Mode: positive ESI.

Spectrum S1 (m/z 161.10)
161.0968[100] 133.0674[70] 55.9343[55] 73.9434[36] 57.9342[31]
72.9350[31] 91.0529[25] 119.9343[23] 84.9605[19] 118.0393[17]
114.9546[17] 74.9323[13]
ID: Reads as inorganic or metal-containing ion. This scan alone may not settle the call. RT = 480 s

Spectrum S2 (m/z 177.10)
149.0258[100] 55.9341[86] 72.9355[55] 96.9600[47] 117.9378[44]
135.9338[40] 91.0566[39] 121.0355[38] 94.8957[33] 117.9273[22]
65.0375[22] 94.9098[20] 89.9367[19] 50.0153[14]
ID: Reads as inorganic or metal-containing ion. This scan alone may not settle the call. RT = 481 s

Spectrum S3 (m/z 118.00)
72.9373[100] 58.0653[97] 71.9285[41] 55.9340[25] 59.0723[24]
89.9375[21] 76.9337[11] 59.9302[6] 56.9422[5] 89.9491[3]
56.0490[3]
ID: Reads as inorganic or metal-containing ion. RT = 481 s

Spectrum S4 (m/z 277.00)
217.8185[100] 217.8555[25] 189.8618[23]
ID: Reads as inorganic or metal-containing ion. This scan alone may not settle the call. RT = 481 s

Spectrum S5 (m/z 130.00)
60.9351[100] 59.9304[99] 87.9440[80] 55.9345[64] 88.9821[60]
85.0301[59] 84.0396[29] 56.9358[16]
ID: Reads as inorganic or metal-containing ion. This scan alone may not settle the call. RT = 481 s

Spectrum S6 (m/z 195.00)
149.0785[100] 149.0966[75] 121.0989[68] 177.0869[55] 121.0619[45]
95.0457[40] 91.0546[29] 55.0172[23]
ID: No annotation. RT = 481 s

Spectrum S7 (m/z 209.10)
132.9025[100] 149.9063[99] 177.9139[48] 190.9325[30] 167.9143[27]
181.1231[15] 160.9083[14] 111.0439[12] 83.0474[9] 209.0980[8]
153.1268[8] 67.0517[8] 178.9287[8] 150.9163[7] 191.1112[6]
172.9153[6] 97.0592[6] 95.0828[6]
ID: Reads as inorganic or metal-containing ion. RT = 481 s

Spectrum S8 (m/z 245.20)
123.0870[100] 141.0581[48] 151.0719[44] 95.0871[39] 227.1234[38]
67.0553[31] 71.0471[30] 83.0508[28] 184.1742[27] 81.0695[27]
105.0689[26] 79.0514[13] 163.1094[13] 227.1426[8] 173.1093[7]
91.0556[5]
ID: Reads as inorganic or metal-containing ion. This scan alone may not settle the call. RT = 481 s

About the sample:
Species: Mus musculus
MS platform: ABI Sciex 5600 TripleTOF
Study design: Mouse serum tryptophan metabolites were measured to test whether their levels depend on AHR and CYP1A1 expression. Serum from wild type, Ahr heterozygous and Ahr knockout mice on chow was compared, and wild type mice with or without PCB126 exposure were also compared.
Genotype: Ahr knockout (Ahr-/-)
Material: serum
Treatment: none (chow diet)
Dataset: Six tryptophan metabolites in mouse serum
